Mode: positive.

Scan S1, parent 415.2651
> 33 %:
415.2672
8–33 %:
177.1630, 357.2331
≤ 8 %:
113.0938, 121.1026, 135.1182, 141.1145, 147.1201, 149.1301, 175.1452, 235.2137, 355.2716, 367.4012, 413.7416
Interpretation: No annotation. RT 6.0 min.

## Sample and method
Organism: Homo sapiens
Acquired on: maXis impact HD
Preparation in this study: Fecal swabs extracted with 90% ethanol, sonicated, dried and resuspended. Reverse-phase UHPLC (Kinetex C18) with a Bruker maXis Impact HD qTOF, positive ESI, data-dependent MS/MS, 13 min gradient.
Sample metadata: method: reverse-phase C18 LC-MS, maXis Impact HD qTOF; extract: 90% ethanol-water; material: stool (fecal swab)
Study: American Gut Phase 1 - Metabolomics
MassIVE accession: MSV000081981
